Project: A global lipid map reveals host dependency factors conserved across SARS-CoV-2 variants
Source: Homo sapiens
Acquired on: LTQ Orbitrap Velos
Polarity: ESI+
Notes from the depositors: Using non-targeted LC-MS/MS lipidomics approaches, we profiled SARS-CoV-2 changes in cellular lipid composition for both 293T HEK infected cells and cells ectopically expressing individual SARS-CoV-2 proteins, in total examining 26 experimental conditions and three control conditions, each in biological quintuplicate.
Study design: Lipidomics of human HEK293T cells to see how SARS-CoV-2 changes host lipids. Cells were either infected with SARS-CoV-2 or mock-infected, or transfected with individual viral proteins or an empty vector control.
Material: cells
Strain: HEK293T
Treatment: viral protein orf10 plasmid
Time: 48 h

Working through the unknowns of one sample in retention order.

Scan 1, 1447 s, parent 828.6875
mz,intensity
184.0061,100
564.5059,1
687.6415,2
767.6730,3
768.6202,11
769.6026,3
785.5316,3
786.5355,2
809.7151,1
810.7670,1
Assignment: Best ion formula, uncertain: C48H95NO7P+. A better scan would help confirm this.

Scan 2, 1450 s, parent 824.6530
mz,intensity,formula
97.1018,2,
99.1173,1,
146.9826,73,C2H5NaO4P+
184.0744,6,
619.6058,48,C41H79O3+
640.6039,12,C41H79NNaO2+
641.5914,31,C43H77O3+
764.5927,4,
765.5814,100,C43H83NaO7P+ loss of C3H9N
824.6580,12,C46H92NNaO7P+ precursor
Assignment: Best ion formula, uncertain: C46H92NNaO7P+. Class: Glycerophospholipids.

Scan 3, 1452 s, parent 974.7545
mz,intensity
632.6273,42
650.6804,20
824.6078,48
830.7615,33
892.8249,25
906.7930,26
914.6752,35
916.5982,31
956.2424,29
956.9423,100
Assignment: Best ion formula, uncertain: C54H104NO13+.

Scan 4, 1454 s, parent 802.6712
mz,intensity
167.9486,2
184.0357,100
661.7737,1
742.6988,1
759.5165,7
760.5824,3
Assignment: Best ion formula, uncertain: C46H93NO7P+. A better scan would help confirm this.

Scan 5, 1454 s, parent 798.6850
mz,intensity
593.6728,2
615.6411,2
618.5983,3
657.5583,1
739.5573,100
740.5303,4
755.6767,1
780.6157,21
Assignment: Best ion formula, uncertain: C47H92NO8+. A better scan would help confirm this. Much of the strong signal is not assigned to this ion.

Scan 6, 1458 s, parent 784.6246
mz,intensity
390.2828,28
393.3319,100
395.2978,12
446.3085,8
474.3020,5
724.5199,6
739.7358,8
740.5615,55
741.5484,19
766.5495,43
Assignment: Best ion formula, uncertain: C45H87NO7P+.

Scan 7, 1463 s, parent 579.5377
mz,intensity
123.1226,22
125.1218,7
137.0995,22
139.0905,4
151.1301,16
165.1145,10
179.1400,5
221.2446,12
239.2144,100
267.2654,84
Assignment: Ion formula C37H71O4+; adduct and structure open. A better scan would help confirm this. Much of the strong signal is not assigned to this ion.

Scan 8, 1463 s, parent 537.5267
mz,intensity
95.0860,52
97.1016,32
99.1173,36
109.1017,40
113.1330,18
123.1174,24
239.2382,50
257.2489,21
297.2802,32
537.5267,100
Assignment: Ranked ion formulas (unconfirmed): C35H69O3+ (94% of fragment height). Top candidate: [M+H]+ of C35H68O3. Assuming C35H69O3+: assigned ions: 297.2802 C19H37O2+, 257.2489 C16H33O2+, 239.2382 C16H31O+, 123.1174 C9H15+, 113.1330 C8H17+, 109.1017 C8H13+, 99.1173 C7H15+, 97.1016 C7H13+, 95.0860 C7H11+.

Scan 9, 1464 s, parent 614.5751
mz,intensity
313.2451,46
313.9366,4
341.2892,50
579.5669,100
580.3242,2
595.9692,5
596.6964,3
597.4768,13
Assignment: Best ion formula, uncertain: C37H76NO5+. A better scan would help confirm this. Much of the strong signal is not assigned to this ion.

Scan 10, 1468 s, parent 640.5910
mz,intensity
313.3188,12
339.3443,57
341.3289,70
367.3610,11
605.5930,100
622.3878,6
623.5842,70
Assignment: Best ion formula, uncertain: C39H78NO5+. A better scan would help confirm this. Much of the strong signal is not assigned to this ion.

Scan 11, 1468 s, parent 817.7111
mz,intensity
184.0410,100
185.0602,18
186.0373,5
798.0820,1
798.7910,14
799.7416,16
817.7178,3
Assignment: Best ion formula, uncertain: C47H96N2O6P+. The selected precursor is its M+2 isotope peak.

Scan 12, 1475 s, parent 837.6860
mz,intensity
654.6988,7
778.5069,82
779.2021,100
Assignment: Best ion formula, uncertain: C47H95N2NaO6P+. A better scan would help confirm this. Much of the strong signal is not assigned to this ion.

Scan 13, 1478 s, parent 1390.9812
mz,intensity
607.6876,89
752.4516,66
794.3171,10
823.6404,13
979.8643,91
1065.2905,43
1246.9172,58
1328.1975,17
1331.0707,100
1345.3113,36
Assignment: Best ion formula, uncertain: C75H142NO17P2+. A better scan would help confirm this.

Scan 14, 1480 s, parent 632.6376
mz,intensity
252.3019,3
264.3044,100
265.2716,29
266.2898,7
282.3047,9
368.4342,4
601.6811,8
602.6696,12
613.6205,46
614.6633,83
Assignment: Best ion formula, uncertain: C42H82NO2+. A better scan would help confirm this. Much of the strong signal is not assigned to this ion.

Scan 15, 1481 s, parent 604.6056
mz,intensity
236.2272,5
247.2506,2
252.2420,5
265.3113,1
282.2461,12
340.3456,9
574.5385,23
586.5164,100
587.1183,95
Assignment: Reads as inorganic or metal-containing ion.
